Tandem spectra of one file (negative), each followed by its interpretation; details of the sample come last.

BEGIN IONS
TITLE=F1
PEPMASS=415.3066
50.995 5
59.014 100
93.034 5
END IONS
Ion C23H43O6-, likely [M-H]- of C23H44O6; structure open. Confidence 0.74. CE 27.5.
Peak formulas, by exact mass: m/z 59.014 C2H3O2-; m/z 93.034 C6H5O-

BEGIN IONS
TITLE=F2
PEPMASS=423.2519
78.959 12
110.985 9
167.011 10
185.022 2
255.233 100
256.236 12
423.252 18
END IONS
Tentatively CCCCCCCCCCCCCCCC(=O)OCC(O)COP(=O)(O)OC or a related isomer (C20H41O7P, [M-H]-). Class: Glycerophospholipids. Confidence 0.56. CE 27.5.
Peak formulas, by exact mass: m/z 78.959 O3P-; m/z 110.985 CH4O4P-; m/z 167.011 C4H8O5P-; m/z 255.233 C16H31O2-; m/z 423.252 C20H40O7P- precursor
Chance of each structure for C20H41O7P [M-H]-: CCCCCCCCCCCCCCCC(=O)OCC(O)COP(=O)(O)OC: 56%; CCCCCCCCCCCCCCCC(=O)OC(CO)COP(=O)(O)OC (in silico): 4%; (2-methoxy-3-phosphonooxypropyl) hexadecanoate, CCCCCCCCCCCCCCCC(=O)OCC(COP(=O)(O)O)OC: 4%; not listed: 36%

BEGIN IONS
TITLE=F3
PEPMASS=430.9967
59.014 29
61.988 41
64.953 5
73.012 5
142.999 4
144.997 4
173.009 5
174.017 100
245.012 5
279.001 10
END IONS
By mass alone: 173.009 C6H5O6-, 59.014 C2H3O2-. CE 27.5.

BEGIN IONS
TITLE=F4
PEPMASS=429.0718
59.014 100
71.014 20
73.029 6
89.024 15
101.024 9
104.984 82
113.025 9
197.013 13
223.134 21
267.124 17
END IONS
Candidate ion formulas, none certain: C18H22ClN2O4S2- 0.11. By mass alone: 113.025 C5H5O3-, 101.024 C4H5O3-, 89.024 C3H5O3-, 73.029 C3H5O2-, 71.014 C3H3O2-, 59.014 C2H3O2-. CE 27.5.

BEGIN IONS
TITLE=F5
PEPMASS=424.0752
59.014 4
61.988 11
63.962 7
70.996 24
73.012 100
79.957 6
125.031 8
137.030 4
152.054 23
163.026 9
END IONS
Unassigned. CE 27.5.

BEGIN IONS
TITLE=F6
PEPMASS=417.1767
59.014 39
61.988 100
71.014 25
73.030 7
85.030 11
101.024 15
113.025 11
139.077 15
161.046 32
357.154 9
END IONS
Ion formula C19H29O10-; adduct and structure open. Confidence 1.00. CE 27.5.
Peak formulas, by exact mass: m/z 59.014 C2H3O2-; m/z 71.014 C3H3O2-; m/z 73.030 C3H5O2-; m/z 85.030 C4H5O2-; m/z 101.024 C4H5O3-; m/z 113.025 C5H5O3-; m/z 139.077 C8H11O2-; m/z 161.046 C6H9O5-

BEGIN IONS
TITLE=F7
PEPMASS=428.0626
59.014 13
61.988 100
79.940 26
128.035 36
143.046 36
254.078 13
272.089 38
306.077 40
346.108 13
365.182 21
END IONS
By mass alone: 143.046 C5H7N2O3-, 128.035 C5H6NO3-, 59.014 C2H3O2-. CE 27.5.

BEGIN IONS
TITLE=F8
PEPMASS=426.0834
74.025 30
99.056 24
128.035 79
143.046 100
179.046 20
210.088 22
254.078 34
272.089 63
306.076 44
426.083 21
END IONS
Candidate ion formulas, none certain: C15H17N5O8P- 0.09. By mass alone: 143.046 C5H7N2O3-, 128.035 C5H6NO3-, 99.056 C4H7N2O-, 74.025 C2H4NO2-. Possible markers: 74.025 (glycinate). CE 27.5.

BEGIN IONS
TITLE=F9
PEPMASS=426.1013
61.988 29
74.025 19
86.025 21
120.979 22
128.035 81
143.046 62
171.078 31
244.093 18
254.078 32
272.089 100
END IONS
Candidate ion formulas, none certain: C14H24N3O8S2- 0.71. Assuming C14H24N3O8S2-: assigned ions: 272.089 C10H14N3O6-, 254.078 C10H12N3O5-, 244.093 C9H14N3O5-, 171.078 C7H11N2O3-, 143.046 C5H7N2O3-, 128.035 C5H6NO3-, 86.025 C3H4NO2-, 74.025 C2H4NO2-. CE 27.5.

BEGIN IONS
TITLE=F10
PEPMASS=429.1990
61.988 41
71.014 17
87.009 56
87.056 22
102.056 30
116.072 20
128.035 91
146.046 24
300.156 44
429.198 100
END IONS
Candidate ion formulas, none certain: C18H29N4O8- 0.31. Losses from the precursor: C5H7NO3 to 300.156. By mass alone: 146.046 C5H8NO4-, 128.035 C5H6NO3-, 116.072 C5H10NO2-, 102.056 C4H8NO2-, 87.056 C3H7N2O-, 87.009 C3H3O3-, 71.014 C3H3O2-. CE 27.5.

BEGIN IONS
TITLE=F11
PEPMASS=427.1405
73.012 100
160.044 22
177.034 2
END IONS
No confident match or formula. CE 27.5.

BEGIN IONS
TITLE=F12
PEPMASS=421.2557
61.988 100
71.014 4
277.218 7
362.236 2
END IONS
Tentative composition C19H37N2O8-. Confidence 0.72. CE 27.5.
Peak formulas, by exact mass: m/z 277.218 C18H29O2-

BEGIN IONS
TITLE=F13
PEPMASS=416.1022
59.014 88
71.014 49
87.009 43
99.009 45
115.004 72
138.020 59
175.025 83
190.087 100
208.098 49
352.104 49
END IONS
Tentative composition C17H22NO9S-. Confidence 0.77. CE 27.5.
Peak formulas, by exact mass: m/z 59.014 C2H3O2-; m/z 71.014 C3H3O2-; m/z 87.009 C3H3O3-; m/z 99.009 C4H3O3-; m/z 115.004 C4H3O4-; m/z 138.020 C6H4NO3-; m/z 175.025 C6H7O6-; m/z 190.087 C11H12NO2-; m/z 208.098 C11H14NO3-; m/z 352.104 C16H18NO8- (loss of CH4OS)

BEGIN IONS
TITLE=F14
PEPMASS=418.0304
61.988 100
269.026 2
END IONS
Candidate ion formulas, none certain: C15H17ClN3O5S2- 0.38. CE 27.5.

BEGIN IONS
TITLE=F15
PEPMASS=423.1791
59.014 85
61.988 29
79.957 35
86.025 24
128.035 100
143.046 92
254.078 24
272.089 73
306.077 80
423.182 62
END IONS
By mass alone: 143.046 C5H7N2O3-, 128.035 C5H6NO3-, 86.025 C3H4NO2-, 59.014 C2H3O2-. CE 27.5.

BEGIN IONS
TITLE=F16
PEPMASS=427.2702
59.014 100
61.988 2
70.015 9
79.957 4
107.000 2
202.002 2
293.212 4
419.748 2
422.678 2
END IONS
Candidate ion formulas, none certain: C23H39O7- 0.68. By mass alone: 59.014 C2H3O2-. CE 27.5.

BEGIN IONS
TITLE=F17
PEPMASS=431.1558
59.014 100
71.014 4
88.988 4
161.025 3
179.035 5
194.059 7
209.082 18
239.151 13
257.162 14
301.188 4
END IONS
Tentatively Syringin, COc1cc(C=CCO)cc(OC)c1OC1OC(CO)C(O)C(O)C1O or a related isomer (C17H24O9, [M+CH3COO]-). Class: Organooxygen compounds. Confidence 0.69. CE 27.5.
Peak formulas, by exact mass: m/z 59.014 C2H3O2-; m/z 88.988 C2HO4-; m/z 179.035 C9H7O4-; m/z 209.082 C11H13O4-
Chance of each structure for C17H24O9 [M+CH3COO]-: Syringin, COc1cc(C=CCO)cc(OC)c1OC1OC(CO)C(O)C(O)C1O: 69%; COc1ccc(C=CCO)c(OC)c1OC1OC(CO)C(O)C(O)C1O: 5%; COc1cc(C=CCO)c(OC)c(OC2OC(CO)C(O)C(O)C2O)c1: 4%; not listed: 22%

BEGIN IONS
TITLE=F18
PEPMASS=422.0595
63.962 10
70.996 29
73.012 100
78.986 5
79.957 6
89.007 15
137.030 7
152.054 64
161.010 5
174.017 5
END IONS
Candidate ion formulas, none certain: C15H20NO9S2- 0.22. CE 27.5.

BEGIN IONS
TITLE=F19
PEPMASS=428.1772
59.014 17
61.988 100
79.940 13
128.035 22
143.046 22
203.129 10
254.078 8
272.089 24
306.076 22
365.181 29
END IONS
By mass alone: 143.046 C5H7N2O3-, 128.035 C5H6NO3-, 59.014 C2H3O2-. CE 27.5.

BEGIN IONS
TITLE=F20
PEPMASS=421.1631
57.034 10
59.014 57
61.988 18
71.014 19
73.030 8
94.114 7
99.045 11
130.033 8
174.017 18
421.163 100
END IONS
By mass alone: 99.045 C5H7O2-, 73.030 C3H5O2-, 71.014 C3H3O2-, 59.014 C2H3O2-, 57.034 C3H5O-. CE 27.5.

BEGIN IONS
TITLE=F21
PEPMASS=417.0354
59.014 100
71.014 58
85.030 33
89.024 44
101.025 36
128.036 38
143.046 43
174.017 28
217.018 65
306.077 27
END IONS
By mass alone: 128.036 C5H6NO3-, 101.025 C4H5O3-, 89.024 C3H5O3-, 85.030 C4H5O2-, 71.014 C3H3O2-, 59.014 C2H3O2-. Possible markers: 89.024 (lactate). CE 27.5.

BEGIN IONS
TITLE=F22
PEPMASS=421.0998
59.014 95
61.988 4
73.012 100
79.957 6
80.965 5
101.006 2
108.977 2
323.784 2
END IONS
Candidate ion formulas, none certain: C20H22ClN2O4S- 0.17. By mass alone: 59.014 C2H3O2-. CE 27.5.

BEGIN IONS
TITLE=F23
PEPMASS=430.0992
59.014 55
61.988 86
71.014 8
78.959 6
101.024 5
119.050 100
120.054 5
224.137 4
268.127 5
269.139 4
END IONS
By mass alone: 71.014 C3H3O2-, 59.014 C2H3O2-. CE 27.5.

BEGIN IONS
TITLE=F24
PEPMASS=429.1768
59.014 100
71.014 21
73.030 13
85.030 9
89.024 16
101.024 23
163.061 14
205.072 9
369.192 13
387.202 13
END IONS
[M-H]- of C20H30O10; probably 2-Phenylethyl D-rutinoside, CC1OC(OCC2OC(OCCc3ccccc3)C(O)C(O)C2O)C(O)C(O)C1O or a near isomer. Class: Organooxygen compounds. Confidence 0.80. CE 27.5.
Peak formulas, by exact mass: m/z 59.014 C2H3O2-; m/z 71.014 C3H3O2-; m/z 73.030 C3H5O2-; m/z 85.030 C4H5O2-; m/z 89.024 C3H5O3-; m/z 101.024 C4H5O3-; m/z 163.061 C6H11O5-; m/z 205.072 C8H13O6-
Chance of each structure for C20H30O10 [M-H]-: 2-Phenylethyl D-rutinoside, CC1OC(OCC2OC(OCCc3ccccc3)C(O)C(O)C2O)C(O)C(O)C1O: 36%; not listed: 64%

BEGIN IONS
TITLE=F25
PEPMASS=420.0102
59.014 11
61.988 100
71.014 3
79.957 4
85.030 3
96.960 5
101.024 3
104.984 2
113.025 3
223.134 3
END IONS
Candidate ion formulas, none certain: C14H15ClN3O6S2- 0.25. By mass alone: 59.014 C2H3O2-. CE 27.5.

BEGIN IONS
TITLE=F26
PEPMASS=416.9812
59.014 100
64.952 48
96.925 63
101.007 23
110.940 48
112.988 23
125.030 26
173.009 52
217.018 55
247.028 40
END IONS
By mass alone: 173.009 C6H5O6-, 59.014 C2H3O2-. CE 27.5.

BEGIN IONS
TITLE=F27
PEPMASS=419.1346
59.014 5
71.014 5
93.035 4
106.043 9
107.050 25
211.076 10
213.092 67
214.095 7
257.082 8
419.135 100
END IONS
Tentatively O=C(O)c1c(O)cccc1CCc1ccc(OC2OC(CO)C(O)C(O)C2O)cc1 or a related isomer (C21H24O9, [M-H]-). Class: Stilbenes. Confidence 0.64. CE 27.5.
Peak formulas, by exact mass: m/z 59.014 C2H3O2-; m/z 71.014 C3H3O2-; m/z 93.035 C6H5O-; m/z 106.043 C7H6O-•; m/z 107.050 C7H7O-; m/z 211.076 C14H11O2-; m/z 213.092 C14H13O2-; m/z 257.082 C15H13O4-; m/z 419.135 C21H23O9- precursor
Chance of each structure for C21H24O9 [M-H]-: O=C(O)c1c(O)cccc1CCc1ccc(OC2OC(CO)C(O)C(O)C2O)cc1: 64%; not listed: 36%

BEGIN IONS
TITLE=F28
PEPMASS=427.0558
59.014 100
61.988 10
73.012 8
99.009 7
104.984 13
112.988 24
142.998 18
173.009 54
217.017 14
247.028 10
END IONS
By mass alone: 173.009 C6H5O6-, 142.998 C5H3O5-, 99.009 C4H3O3-, 59.014 C2H3O2-. CE 27.5.

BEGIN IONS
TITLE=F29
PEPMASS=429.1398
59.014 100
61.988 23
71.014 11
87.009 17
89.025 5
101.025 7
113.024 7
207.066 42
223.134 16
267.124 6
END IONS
Tentative composition C19H25O11-. Confidence 0.81. CE 27.5.
Peak formulas, by exact mass: m/z 59.014 C2H3O2-; m/z 71.014 C3H3O2-; m/z 87.009 C3H3O3-; m/z 89.025 C3H5O3-; m/z 101.025 C4H5O3-; m/z 113.024 C5H5O3-; m/z 207.066 C11H11O4-; m/z 223.134 C13H19O3-; m/z 267.124 C14H19O5-

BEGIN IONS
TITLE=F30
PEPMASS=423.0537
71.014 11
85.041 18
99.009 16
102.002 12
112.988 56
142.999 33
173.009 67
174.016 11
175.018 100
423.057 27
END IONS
By mass alone: 142.999 C5H3O5-, 99.009 C4H3O3-, 85.041 C3H5N2O-, 71.014 C3H3O2-. CE 27.5.

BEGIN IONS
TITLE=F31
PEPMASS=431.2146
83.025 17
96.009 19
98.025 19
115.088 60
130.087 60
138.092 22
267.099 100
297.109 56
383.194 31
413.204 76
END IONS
Ion C18H31N4O8-, likely [M-H]- of C18H32N4O8; structure open. Confidence 0.78. CE 27.5.
Peak formulas, by exact mass: m/z 83.025 C3H3N2O-; m/z 96.009 C4H2NO2-; m/z 98.025 C4H4NO2-; m/z 115.088 C5H11N2O-; m/z 130.087 C6H12NO2-; m/z 138.092 C8H12NO-; m/z 267.099 C12H15N2O5-; m/z 297.109 C13H17N2O6-; m/z 383.194 C17H27N4O6- (loss of CH4O2); m/z 413.204 C18H29N4O7- (loss of H2O)
Chance of each structure for C18H32N4O8 [M-H]-: Asp-Leu-Val-Ser, CC(C)CC(NC(=O)C(N)CC(=O)O)C(=O)NC(C(=O)NC(CO)C(=O)O)C(C)C: 13%; not listed: 87%

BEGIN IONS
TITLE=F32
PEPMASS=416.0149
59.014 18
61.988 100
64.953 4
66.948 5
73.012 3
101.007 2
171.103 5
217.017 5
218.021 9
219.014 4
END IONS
Candidate ion formulas, none certain: C15H15ClN3O5S2- 0.43. By mass alone: 171.103 C9H15O3-, 59.014 C2H3O2-. CE 27.5.

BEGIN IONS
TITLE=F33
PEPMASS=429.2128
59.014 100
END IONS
Ion C21H33O9-, likely [M-H]- of C21H34O9; structure open. Confidence 0.86. CE 27.5.
Peak formulas, by exact mass: m/z 59.014 C2H3O2-

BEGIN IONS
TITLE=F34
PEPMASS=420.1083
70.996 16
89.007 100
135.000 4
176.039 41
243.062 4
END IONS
Candidate ion formulas, none certain: C15H22N3O9S- 0.53. The first would be C15H23N3O9S as [M-H]-. Assuming C15H22N3O9S-: fragments: 176.039 C6H10NO3S-, 89.007 C3H5OS-, 70.996 C3H3S-. CE 27.5.

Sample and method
Source given for the study: Allium macrostemon
Acquired on: Q Exactive
Title: Reference metabolome of Allium macrostemon, several tissues, redundant spectra removed
